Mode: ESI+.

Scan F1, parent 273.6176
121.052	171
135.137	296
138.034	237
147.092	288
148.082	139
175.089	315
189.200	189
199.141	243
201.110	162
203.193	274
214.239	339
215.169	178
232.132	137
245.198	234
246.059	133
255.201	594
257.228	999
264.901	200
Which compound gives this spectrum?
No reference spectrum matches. Formula: undetermined. Observed at 1478 s.

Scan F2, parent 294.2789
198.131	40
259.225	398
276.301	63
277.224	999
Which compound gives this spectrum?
Tentative composition C19H36NO+. A better scan would help confirm this. Much of the strong signal is not assigned to this ion. Observed at 1430 s.

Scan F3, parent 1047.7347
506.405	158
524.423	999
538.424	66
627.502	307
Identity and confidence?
Composition C52H109N2O14P2+; not identified further. A better scan would help confirm this. Much of the strong signal is not assigned to this ion. Observed at 1425 s.

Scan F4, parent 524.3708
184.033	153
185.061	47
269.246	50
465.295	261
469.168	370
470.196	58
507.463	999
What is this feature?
Composition C26H55NO7P+; not identified further. A better scan would help confirm this. Much of the strong signal is not assigned to this ion. Observed at 1440 s.

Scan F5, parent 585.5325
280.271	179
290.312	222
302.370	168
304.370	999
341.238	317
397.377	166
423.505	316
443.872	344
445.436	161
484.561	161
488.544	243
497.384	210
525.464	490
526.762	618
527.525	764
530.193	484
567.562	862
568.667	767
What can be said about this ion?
Composition C36H70N2NaO2+; not identified further. This ion alone may not settle the call. Much of the strong signal is not assigned to this ion. Observed at 1454 s.

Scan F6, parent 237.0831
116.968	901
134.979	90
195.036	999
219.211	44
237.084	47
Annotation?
Reads as calcium adduct ion (CaC8H21O3S+). Observed at 1442 s.

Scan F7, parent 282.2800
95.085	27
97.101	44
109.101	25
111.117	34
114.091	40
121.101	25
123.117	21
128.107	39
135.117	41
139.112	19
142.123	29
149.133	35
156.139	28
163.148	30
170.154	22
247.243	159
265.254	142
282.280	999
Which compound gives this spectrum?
Composition C18H36NO+; not identified further. Class: Fatty Acyls. Observed at 1407 s.
Peaks:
  95.085 = C7H11+
  97.101 = C7H13+
  109.101 = C8H13+
  111.117 = C8H15+
  114.091 = C6H12NO+
  121.101 = C9H13+
  123.117 = C9H15+
  128.107 = C7H14NO+
  135.117 = C10H15+
  139.112 = C9H15O+
  142.123 = C8H16NO+
  149.133 = C11H17+
  156.139 = C9H18NO+
  170.154 = C10H20NO+
  282.280 = precursor

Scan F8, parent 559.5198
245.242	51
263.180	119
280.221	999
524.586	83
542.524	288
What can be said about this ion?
Tentative composition C36H67N2O2+. A better scan would help confirm this. Observed at 1387 s.

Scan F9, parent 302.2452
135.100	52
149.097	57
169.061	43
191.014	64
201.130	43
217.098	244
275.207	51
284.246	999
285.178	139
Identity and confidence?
Composition C18H33NNaO+; not identified further. This ion alone may not settle the call. Observed at 1452 s.

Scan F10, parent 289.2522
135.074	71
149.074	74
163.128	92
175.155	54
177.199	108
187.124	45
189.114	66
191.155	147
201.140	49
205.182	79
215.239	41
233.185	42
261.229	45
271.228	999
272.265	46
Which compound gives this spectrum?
Composition C20H33O+; not identified further. A better scan would help confirm this. Much of the strong signal is not assigned to this ion. Observed at 1414 s.

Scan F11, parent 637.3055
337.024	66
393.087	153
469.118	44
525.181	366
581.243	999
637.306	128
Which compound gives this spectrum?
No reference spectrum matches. Candidate ion formulas, none certain: C29H49O15+ (score 0.69, explains 92%). The first would be C29H48O15 as [M+H]+. Assuming C29H49O15+: peaks explained: 581.243 C25H41O15+, 525.181 C21H33O15+, 469.118 C17H25O15+, 393.087 C11H21O15+, 337.024 C7H13O15+. Mass differences fit C4H8 to 581.243. Observed at 1417 s.

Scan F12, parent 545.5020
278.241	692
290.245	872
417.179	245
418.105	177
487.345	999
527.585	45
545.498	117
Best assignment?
Tentative composition C33H66N2NaO2+. This ion alone may not settle the call. Much of the strong signal is not assigned to this ion. Observed at 1426 s.

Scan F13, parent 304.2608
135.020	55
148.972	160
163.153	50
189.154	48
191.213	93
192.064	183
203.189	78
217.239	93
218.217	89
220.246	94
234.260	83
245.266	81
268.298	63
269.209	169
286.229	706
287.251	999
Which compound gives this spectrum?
Composition C18H35NNaO+; not identified further. This ion alone may not settle the call. Observed at 1437 s.

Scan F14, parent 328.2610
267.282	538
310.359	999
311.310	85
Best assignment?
Composition C20H35NNaO+; not identified further. This ion alone may not settle the call. Observed at 1439 s.

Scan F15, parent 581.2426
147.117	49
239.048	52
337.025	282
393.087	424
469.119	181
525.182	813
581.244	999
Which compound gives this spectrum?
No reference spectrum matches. Candidate ion formulas, none certain: C29H43O8P2+ (score 0.17, explains 100%). Mass differences fit C4H8 to 525.182. Low-mass fragments fit 147.117 C11H15+. Observed at 1391 s.

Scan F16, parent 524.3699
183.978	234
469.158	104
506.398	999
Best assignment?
Tentative composition C26H55NO7P+. Much of the strong signal is not assigned to this ion. Observed at 1464 s.

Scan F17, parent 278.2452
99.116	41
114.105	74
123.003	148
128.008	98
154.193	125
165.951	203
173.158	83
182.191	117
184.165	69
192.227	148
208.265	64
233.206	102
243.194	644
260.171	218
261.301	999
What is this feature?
Tentative composition C16H33NNaO+. This ion alone may not settle the call. Observed at 1409 s.

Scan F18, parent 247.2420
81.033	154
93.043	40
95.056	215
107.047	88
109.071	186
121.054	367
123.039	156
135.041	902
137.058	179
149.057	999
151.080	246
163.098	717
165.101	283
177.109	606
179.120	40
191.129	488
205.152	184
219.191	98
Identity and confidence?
Composition C18H31+; not identified further. A better scan would help confirm this. Much of the strong signal is not assigned to this ion. Observed at 1449 s.

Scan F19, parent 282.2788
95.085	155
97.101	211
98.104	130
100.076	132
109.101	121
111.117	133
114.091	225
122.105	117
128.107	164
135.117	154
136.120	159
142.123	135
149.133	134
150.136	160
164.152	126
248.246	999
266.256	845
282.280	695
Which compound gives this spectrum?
Composition C18H36NO+; not identified further. Much of the strong signal is not assigned to this ion. Observed at 1465 s.

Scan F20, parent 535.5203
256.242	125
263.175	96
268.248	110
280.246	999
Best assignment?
Tentative composition C34H67N2O2+. This ion alone may not settle the call. Much of the strong signal is not assigned to this ion. Observed at 1396 s.

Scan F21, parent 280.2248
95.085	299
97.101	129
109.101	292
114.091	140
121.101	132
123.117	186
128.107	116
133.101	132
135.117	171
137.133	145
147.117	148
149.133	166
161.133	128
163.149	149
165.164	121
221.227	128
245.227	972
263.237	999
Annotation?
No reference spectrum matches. Formula: undetermined. Low-mass fragments fit 128.107 C7H14NO+, 114.091 C6H12NO+, 97.101 C7H13+. Observed at 1472 s.

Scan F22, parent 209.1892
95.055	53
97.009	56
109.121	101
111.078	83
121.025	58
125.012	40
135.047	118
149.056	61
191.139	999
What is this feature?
Tentative composition C14H25O+. A better scan would help confirm this. Much of the strong signal is not assigned to this ion. Observed at 1470 s.

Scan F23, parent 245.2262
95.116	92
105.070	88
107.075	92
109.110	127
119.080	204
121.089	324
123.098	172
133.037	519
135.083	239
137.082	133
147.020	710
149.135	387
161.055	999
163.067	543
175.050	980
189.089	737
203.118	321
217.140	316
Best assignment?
Composition C18H29+; not identified further. A better scan would help confirm this. Much of the strong signal is not assigned to this ion. Observed at 1410 s.

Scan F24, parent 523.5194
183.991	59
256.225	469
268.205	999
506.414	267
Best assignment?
Tentative composition C33H67N2O2+. A better scan would help confirm this. Observed at 1400 s.

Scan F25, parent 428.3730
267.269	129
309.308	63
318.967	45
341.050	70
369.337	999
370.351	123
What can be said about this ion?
Tentative composition C25H50NO4+. A better scan would help confirm this. Observed at 1412 s.
Peaks:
  267.269 = C18H35O+
  369.337 = C23H45O3+ (loss of C2H5NO)

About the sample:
Organism: Homo sapiens
Mass spectrometer: LTQ Orbitrap Velos
Method: lipidomics, positive mode
Time: 18 hours
Treatment: mock infection
Material: Calu-3 2B4 cells
Study: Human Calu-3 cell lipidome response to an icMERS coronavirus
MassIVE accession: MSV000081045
